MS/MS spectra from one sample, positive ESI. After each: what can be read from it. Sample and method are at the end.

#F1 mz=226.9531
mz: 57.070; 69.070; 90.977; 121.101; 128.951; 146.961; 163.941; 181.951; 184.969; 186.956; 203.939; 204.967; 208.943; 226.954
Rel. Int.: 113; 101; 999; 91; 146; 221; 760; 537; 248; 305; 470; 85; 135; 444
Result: Reads as inorganic or metal-containing ion. RT 0.2 min.

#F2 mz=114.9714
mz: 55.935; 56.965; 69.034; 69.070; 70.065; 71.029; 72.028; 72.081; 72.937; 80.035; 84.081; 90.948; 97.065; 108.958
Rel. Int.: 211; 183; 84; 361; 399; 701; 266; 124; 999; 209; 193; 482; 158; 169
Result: Not annotated. RT 0.2 min.

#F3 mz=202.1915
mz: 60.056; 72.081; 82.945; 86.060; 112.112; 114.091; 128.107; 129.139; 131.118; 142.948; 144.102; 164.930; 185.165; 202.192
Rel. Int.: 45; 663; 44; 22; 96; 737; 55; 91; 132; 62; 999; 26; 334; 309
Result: C10H24N3O+; most likely C10H23N3O as [M+H]+. No structure assigned. RT 0.3 min.
Chance of each structure for C10H23N3O [M+H]+: 0.07 N-[4-(4-aminobutylamino)butyl]acetamide, CC(=O)NCCCCNCCCCN; 0.07 N-[3-(4-aminobutylamino)propyl]propanamide, CCC(=O)NCCCNCCCCN (in silico); 0.03 CCC(=O)NCCCCNCCCN (in silico); 0.83 something else
Annotated peaks: 202.192 C10H24N3O+ precursor; 185.165 C10H21N2O+ (NH3 lost); 131.118 C6H15N2O+ (C4H9N lost); 129.139 C7H17N2+ (C3H7NO lost); 128.107 C7H14NO+ (C3H10N2 lost); 114.091 C6H12NO+ (C4H12N2 lost); 112.112 C7H14N+ (C3H10N2O lost); 72.081 C4H10N+

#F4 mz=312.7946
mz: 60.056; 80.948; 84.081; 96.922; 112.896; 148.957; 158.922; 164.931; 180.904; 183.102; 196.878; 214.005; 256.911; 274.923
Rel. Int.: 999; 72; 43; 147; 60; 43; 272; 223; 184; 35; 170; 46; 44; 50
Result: Reads as inorganic or metal-containing ion. RT 0.3 min.

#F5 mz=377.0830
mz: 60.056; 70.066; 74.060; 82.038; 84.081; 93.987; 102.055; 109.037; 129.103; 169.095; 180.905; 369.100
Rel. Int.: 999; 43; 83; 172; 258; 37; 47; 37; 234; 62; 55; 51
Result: By mass alone: 129.103 C6H13N2O+, 84.081 C5H10N+, 74.060 C3H8NO+. Possible markers: 84.081 (lysine or pipecolate immonium). RT 0.3 min.

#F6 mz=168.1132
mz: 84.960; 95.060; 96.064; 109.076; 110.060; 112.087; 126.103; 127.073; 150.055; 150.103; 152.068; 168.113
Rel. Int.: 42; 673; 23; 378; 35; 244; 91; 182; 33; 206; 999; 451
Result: C8H14N3O+; most likely C8H13N3O as [M+H]+. No structure assigned. RT 0.3 min.
Annotated peaks: 168.113 C8H14N3O+ precursor; 150.103 C8H12N3+ (H2O lost); 126.103 C6H12N3+ (C2H2O lost); 112.087 C5H10N3+ (C3H4O lost); 109.076 C6H9N2+ (C2H5NO lost); 95.060 C5H7N2+ (C3H7NO lost)

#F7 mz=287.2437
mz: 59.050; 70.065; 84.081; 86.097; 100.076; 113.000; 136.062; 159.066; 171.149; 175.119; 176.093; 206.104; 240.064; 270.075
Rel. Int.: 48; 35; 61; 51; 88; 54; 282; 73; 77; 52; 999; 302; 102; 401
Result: Ion formula C14H31N4O2+; adduct and structure open. A better scan would help confirm this. Some main peaks are unassigned, so the spectrum may be mixed. RT 0.4 min.

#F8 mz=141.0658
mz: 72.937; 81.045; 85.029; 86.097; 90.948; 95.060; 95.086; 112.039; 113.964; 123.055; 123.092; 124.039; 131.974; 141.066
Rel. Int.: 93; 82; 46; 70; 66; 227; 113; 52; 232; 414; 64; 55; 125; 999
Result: C6H9N2O2+; most likely C6H8N2O2 as [M+H]+. No structure assigned. RT 0.4 min.
Chance of each structure for C6H8N2O2 [M+H]+: 0.20 imidazole propionate, O=C(O)CCc1c[nH]cn1; 0.80 something else
Annotated peaks: 141.066 C6H9N2O2+ precursor; 124.039 C6H6NO2+ (NH3 lost); 123.055 C6H7N2O+ (H2O lost); 112.039 C5H6NO2+ (CH3N lost); 95.060 C5H7N2+ (CH2O2 lost); 85.029 C4H5O2+ (C2H4N2 lost); 81.045 C4H5N2+ (C2H4O2 lost)

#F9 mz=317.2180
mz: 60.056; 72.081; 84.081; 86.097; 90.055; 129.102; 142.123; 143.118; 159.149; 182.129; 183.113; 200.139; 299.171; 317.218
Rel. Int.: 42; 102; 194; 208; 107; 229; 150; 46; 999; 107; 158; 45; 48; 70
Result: Tentative composition C14H29N4O4+. RT 0.4 min.
Chance of each structure for C14H28N4O4 [M+H]+: 0.05 Lys-Ala-Val, CC(NC(=O)C(N)CCCCN)C(=O)NC(C(=O)O)C(C)C; 0.04 Lys-Val-Ala, CC(NC(=O)C(NC(=O)C(N)CCCCN)C(C)C)C(=O)O; 0.04 Ala-Lys-Val, CC(N)C(=O)NC(CCCCN)C(=O)NC(C(=O)O)C(C)C; 0.03 Lys-Gly-Ile, CCC(C)C(NC(=O)CNC(=O)C(N)CCCCN)C(=O)O; 0.84 something else
Annotated peaks: 317.218 C14H29N4O4+ precursor; 200.139 C9H18N3O2+; 183.113 C9H15N2O2+; 182.129 C9H16N3O+; 159.149 C8H19N2O+; 143.118 C7H15N2O+; 142.123 C8H16NO+; 129.102 C6H13N2O+; 90.055 C3H8NO2+; 86.097 C5H12N+; 84.081 C5H10N+; 72.081 C4H10N+

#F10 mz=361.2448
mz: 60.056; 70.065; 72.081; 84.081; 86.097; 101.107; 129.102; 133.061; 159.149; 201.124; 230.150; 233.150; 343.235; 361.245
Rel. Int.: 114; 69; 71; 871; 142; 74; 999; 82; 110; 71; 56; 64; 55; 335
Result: Tentatively Leu-Lys-Thr, CC(C)CC(N)C(=O)NC(CCCCN)C(=O)NC(C(=O)O)C(C)O or a related isomer (C16H32N4O5, [M+H]+). RT 0.4 min.
Annotated peaks: 361.245 C16H33N4O5+ precursor; 343.235 C16H31N4O4+ (H2O lost); 233.150 C10H21N2O4+; 230.150 C10H20N3O3+; 201.124 C9H17N2O3+; 159.149 C8H19N2O+; 133.061 C4H9N2O3+; 129.102 C6H13N2O+; 101.107 C5H13N2+; 86.097 C5H12N+; 84.081 C5H10N+; 72.081 C4H10N+; 70.065 C4H8N+

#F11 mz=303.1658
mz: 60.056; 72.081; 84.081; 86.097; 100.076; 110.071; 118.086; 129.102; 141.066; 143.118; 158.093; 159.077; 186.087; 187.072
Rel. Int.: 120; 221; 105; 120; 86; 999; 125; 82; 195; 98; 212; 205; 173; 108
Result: Tentatively Asn-Ala-Val, CC(NC(=O)C(N)CC(N)=O)C(=O)NC(C(=O)O)C(C)C or a related isomer (C12H22N4O5, [M+H]+). RT 0.4 min.
Chance of each structure for C12H22N4O5 [M+H]+: 0.60 Asn-Ala-Val, CC(NC(=O)C(N)CC(N)=O)C(=O)NC(C(=O)O)C(C)C; 0.40 something else
Annotated peaks: 187.072 C7H11N2O4+; 186.087 C7H12N3O3+; 159.077 C6H11N2O3+; 158.093 C6H12N3O2+; 143.118 C7H15N2O+; 141.066 C6H9N2O2+; 129.102 C6H13N2O+; 118.086 C5H12NO2+; 110.071 C5H8N3+; 100.076 C5H10NO+; 86.097 C5H12N+; 84.081 C5H10N+; 72.081 C4H10N+

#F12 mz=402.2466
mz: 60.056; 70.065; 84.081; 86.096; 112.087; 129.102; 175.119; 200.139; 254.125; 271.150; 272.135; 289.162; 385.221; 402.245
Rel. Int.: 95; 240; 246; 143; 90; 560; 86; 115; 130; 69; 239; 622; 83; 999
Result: Tentative composition C16H32N7O5+. RT 0.4 min.
Annotated peaks: 402.245 C16H32N7O5+ precursor; 385.221 C16H29N6O5+ (NH3 lost); 289.162 C10H21N6O4+; 272.135 C10H18N5O4+; 254.125 C10H16N5O3+; 200.139 C9H18N3O2+; 175.119 C6H15N4O2+; 129.102 C6H13N2O+; 112.087 C5H10N3+; 86.096 C5H12N+; 84.081 C5H10N+; 70.065 C4H8N+

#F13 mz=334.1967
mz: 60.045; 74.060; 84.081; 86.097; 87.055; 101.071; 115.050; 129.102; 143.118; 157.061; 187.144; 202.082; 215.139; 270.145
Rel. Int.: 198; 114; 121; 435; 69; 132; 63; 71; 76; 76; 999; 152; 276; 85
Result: Tentatively Leu-Thr-Thr, CC(C)CC(N)C(=O)NC(C(=O)NC(C(=O)O)C(C)O)C(C)O or a related isomer (C14H27N3O6, [M+H]+). RT 0.6 min.
Chance of each structure for C14H27N3O6 [M+H]+: 0.28 Leu-Thr-Thr, CC(C)CC(N)C(=O)NC(C(=O)NC(C(=O)O)C(C)O)C(C)O; 0.08 Ile-Thr-Thr, CCC(C)C(N)C(=O)NC(C(=O)NC(C(=O)O)C(C)O)C(C)O; 0.64 something else
Annotated peaks: 270.145 C12H20N3O4+ (C2H8O2 lost); 215.139 C10H19N2O3+; 202.082 C7H12N3O4+; 187.144 C9H19N2O2+; 157.061 C6H9N2O3+; 143.118 C7H15N2O+; 129.102 C6H13N2O+; 115.050 C4H7N2O2+; 101.071 C4H9N2O+; 87.055 C3H7N2O+; 86.097 C5H12N+; 84.081 C5H10N+; 74.060 C3H8NO+; 60.045 C2H6NO+

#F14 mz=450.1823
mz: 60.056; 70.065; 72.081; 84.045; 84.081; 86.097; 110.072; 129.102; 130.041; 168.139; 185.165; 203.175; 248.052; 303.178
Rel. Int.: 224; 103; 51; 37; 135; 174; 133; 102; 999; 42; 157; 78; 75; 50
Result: By mass alone: 129.102 C6H13N2O+, 86.097 C5H12N+, 84.081 C5H10N+, 72.081 C4H10N+, 70.065 C4H8N+. Possible markers: 86.097 (leucine or isoleucine immonium). RT 0.6 min.

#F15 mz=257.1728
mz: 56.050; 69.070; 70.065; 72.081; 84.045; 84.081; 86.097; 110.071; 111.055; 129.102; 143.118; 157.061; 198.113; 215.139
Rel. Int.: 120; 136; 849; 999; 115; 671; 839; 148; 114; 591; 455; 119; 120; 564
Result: By mass alone: 110.071 C5H8N3+, 86.097 C5H12N+, 84.081 C5H10N+, 72.081 C4H10N+, 70.065 C4H8N+, 56.050 C3H6N+. Possible markers: 86.097 (leucine or isoleucine immonium), 84.081 (lysine or pipecolate immonium), 70.065 (proline immonium). RT 0.6 min.

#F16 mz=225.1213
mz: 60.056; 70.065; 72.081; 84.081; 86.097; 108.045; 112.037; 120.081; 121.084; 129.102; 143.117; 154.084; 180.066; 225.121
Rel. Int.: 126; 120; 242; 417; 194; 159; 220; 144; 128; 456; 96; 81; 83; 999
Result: C9H18N2NaO3+; most likely C9H18N2O3 as [M+Na]+. No structure assigned. This ion alone may not settle the call. RT 0.6 min.
Annotated peaks: 225.121 C9H18N2NaO3+ precursor; 154.084 C6H13NNaO2+ (C3H5NO lost); 143.117 C7H15N2O+ (C2H3NaO2 lost); 129.102 C6H13N2O+ (C3H5NaO2 lost); 120.081 C8H10N+; 112.037 C3H7NNaO2+; 108.045 C6H6NO+; 86.097 C5H12N+; 84.081 C5H10N+; 72.081 C4H10N+; 70.065 C4H8N+

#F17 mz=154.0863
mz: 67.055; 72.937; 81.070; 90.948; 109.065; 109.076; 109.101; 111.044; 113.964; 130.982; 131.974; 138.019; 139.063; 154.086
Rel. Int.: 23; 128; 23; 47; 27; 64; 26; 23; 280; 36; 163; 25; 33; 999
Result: Tentative composition C8H12NO2+. RT 0.6 min.

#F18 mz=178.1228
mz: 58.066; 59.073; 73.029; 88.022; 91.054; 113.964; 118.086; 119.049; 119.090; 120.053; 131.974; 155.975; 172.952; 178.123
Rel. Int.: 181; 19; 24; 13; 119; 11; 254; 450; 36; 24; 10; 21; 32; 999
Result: Likely trimethyl(phenacyl)azanium, C[N+](C)(C)CC(=O)c1ccccc1 (C11H16NO, [M]+). A better scan would help confirm this. RT 0.8 min.
Chance of each structure for C11H16NO [M]+: 0.70 trimethyl(phenacyl)azanium, C[N+](C)(C)CC(=O)c1ccccc1; 0.30 something else
Annotated peaks: 178.123 C11H16NO+ precursor; 119.049 C8H7O+ (C3H9N lost); 91.054 C7H7+ (C4H9NO lost); 58.066 C3H8N+ dimethyliminium

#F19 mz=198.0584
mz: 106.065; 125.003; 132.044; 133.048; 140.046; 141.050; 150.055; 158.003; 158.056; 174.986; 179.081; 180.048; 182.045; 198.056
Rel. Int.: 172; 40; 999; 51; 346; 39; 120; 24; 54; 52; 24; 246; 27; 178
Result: Likely calcium adduct ion: CaC11H12N+. RT 0.8 min.

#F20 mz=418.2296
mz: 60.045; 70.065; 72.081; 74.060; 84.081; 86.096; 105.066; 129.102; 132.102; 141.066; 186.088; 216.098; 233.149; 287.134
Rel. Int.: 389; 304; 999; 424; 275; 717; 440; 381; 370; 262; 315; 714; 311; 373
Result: Tentative composition C17H32N5O7+. RT 0.9 min.
Annotated peaks: 287.134 C11H19N4O5+; 233.149 C10H21N2O4+; 216.098 C8H14N3O4+; 186.088 C7H12N3O3+; 141.066 C6H9N2O2+; 132.102 C6H14NO2+; 129.102 C6H13N2O+; 105.066 C3H9N2O2+; 86.096 C5H12N+; 84.081 C5H10N+; 74.060 C3H8NO+; 72.081 C4H10N+; 70.065 C4H8N+; 60.045 C2H6NO+

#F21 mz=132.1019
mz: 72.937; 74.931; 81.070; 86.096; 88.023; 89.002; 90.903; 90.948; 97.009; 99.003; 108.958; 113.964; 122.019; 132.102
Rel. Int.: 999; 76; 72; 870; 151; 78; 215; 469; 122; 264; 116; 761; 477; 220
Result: Ion formula C6H14NO2+; adduct and structure open. Some main peaks are unassigned, so the spectrum may be mixed. RT 0.9 min.

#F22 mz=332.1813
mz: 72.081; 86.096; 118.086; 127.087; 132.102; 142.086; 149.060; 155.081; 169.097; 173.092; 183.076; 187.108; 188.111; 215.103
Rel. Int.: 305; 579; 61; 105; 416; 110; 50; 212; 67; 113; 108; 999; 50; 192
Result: Tentatively Asp-Val-Val, CC(C)C(NC(=O)C(NC(=O)C(N)CC(=O)O)C(C)C)C(=O)O or a related isomer (C14H25N3O6, [M+H]+). RT 0.9 min.
Chance of each structure for C14H25N3O6 [M+H]+: 0.61 Asp-Val-Val, CC(C)C(NC(=O)C(NC(=O)C(N)CC(=O)O)C(C)C)C(=O)O; 0.39 something else
Annotated peaks: 215.103 C9H15N2O4+; 187.108 C8H15N2O3+; 183.076 C8H11N2O3+; 173.092 C7H13N2O3+; 169.097 C8H13N2O2+; 155.081 C7H11N2O2+; 149.060 C9H9O2+; 142.086 C7H12NO2+; 132.102 C6H14NO2+; 127.087 C6H11N2O+; 118.086 C5H12NO2+; 86.096 C5H12N+; 72.081 C4H10N+

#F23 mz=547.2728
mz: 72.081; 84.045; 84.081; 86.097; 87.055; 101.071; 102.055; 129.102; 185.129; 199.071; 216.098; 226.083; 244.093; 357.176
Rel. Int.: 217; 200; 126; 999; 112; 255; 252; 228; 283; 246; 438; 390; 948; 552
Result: Candidate ion formulas, none certain: C20H44N4O11P+ 0.21. By mass alone: 129.102 C6H13N2O+, 102.055 C4H8NO2+, 101.071 C4H9N2O+, 87.055 C3H7N2O+, 86.097 C5H12N+, 84.081 C5H10N+, 84.045 C4H6NO+, 72.081 C4H10N+. Possible markers: 86.097 (leucine or isoleucine immonium), 84.045 (glutamate or glutamine fragment). RT 1.0 min.

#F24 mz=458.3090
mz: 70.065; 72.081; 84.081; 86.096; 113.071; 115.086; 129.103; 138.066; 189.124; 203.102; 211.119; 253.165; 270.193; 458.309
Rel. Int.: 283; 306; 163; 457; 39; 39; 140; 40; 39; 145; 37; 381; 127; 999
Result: By mass alone: 138.066 C6H8N3O+, 129.103 C6H13N2O+, 115.086 C5H11N2O+, 113.071 C5H9N2O+, 86.096 C5H12N+, 84.081 C5H10N+, 72.081 C4H10N+, 70.065 C4H8N+. Possible markers: 86.096 (leucine or isoleucine immonium), 84.081 (lysine or pipecolate immonium), 70.065 (proline immonium). RT 1.0 min.

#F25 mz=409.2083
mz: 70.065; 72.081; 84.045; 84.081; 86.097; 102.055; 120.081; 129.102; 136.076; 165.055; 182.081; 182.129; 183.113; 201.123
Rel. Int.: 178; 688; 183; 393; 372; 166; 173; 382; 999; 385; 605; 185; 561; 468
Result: Tentatively Leu-Asn-Tyr, CC(C)CC(N)C(=O)NC(CC(N)=O)C(=O)NC(Cc1ccc(O)cc1)C(=O)O or a related isomer (C19H28N4O6, [M+H]+). RT 1.1 min.
Annotated peaks: 201.123 C9H17N2O3+; 183.113 C9H15N2O2+; 182.129 C9H16N3O+; 182.081 C9H12NO3+; 165.055 C9H9O3+; 136.076 C8H10NO+; 129.102 C6H13N2O+; 120.081 C8H10N+; 102.055 C4H8NO2+; 86.097 C5H12N+; 84.081 C5H10N+; 84.045 C4H6NO+; 72.081 C4H10N+; 70.065 C4H8N+

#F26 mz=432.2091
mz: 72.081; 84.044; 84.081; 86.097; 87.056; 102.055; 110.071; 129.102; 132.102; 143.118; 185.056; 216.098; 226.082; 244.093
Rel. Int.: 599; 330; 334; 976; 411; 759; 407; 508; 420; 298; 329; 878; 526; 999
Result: By mass alone: 143.118 C7H15N2O+, 129.102 C6H13N2O+, 102.055 C4H8NO2+, 87.056 C3H7N2O+, 86.097 C5H12N+, 84.081 C5H10N+, 84.044 C4H6NO+, 72.081 C4H10N+. Possible markers: 86.097 (leucine or isoleucine immonium), 84.081 (lysine or pipecolate immonium), 84.044 (glutamate or glutamine fragment). RT 1.1 min.

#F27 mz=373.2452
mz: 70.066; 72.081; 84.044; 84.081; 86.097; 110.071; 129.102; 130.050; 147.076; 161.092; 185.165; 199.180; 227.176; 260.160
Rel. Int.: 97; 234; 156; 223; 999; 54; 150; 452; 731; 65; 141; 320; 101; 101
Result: Tentatively Ile-Ile-Gln, CCC(C)C(N)C(=O)NC(C(=O)NC(CCC(N)=O)C(=O)O)C(C)CC or a related isomer (C17H32N4O5, [M+H]+). RT 1.1 min.
Chance of each structure for C17H32N4O5 [M+H]+: 0.12 Ile-Ile-Gln, CCC(C)C(N)C(=O)NC(C(=O)NC(CCC(N)=O)C(=O)O)C(C)CC; 0.04 Ile-Leu-Gln, CCC(C)C(N)C(=O)NC(CC(C)C)C(=O)NC(CCC(N)=O)C(=O)O; 0.03 Leu-Leu-Gln, CC(C)CC(N)C(=O)NC(CC(C)C)C(=O)NC(CCC(N)=O)C(=O)O; 0.81 something else
Annotated peaks: 260.160 C11H22N3O4+; 227.176 C12H23N2O2+; 199.180 C11H23N2O+; 185.165 C10H21N2O+; 161.092 C6H13N2O3+; 147.076 C5H11N2O3+; 130.050 C5H8NO3+; 129.102 C6H13N2O+; 110.071 C5H8N3+; 86.097 C5H12N+; 84.081 C5H10N+; 84.044 C4H6NO+; 72.081 C4H10N+; 70.066 C4H8N+

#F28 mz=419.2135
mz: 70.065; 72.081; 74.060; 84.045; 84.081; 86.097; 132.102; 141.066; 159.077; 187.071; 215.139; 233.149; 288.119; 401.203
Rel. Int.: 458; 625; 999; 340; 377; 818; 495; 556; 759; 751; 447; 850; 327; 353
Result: C17H31N4O8+; most likely C17H30N4O8 as [M+H]+. No structure assigned. RT 1.3 min.
Annotated peaks: 401.203 C17H29N4O7+ (H2O lost); 288.119 C11H18N3O6+; 233.149 C10H21N2O4+; 215.139 C10H19N2O3+; 187.071 C7H11N2O4+; 159.077 C6H11N2O3+; 141.066 C6H9N2O2+; 132.102 C6H14NO2+; 86.097 C5H12N+; 84.081 C5H10N+; 84.045 C4H6NO+; 74.060 C3H8NO+; 72.081 C4H10N+; 70.065 C4H8N+

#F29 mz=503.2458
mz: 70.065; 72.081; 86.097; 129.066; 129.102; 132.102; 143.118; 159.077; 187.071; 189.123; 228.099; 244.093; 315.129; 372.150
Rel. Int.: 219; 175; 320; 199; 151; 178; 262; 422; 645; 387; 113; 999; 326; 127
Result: C20H35N6O9+; most likely C20H34N6O9 as [M+H]+. No structure assigned. RT 1.3 min.
Annotated peaks: 372.150 C14H22N5O7+; 315.129 C12H19N4O6+; 244.093 C9H14N3O5+; 228.099 C9H14N3O4+; 189.123 C8H17N2O3+; 187.071 C7H11N2O4+; 159.077 C6H11N2O3+; 143.118 C7H15N2O+; 132.102 C6H14NO2+; 129.102 C6H13N2O+; 129.066 C5H9N2O2+; 86.097 C5H12N+; 72.081 C4H10N+; 70.065 C4H8N+

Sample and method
Sample origin: Homo sapiens
MS platform: Q Exactive
This injection: treatment: stored in buffer; material: stool; method: C18 RP UHPLC positive, Q Exactive
Study: Neurogerm Core buffer-stored samples.
Repository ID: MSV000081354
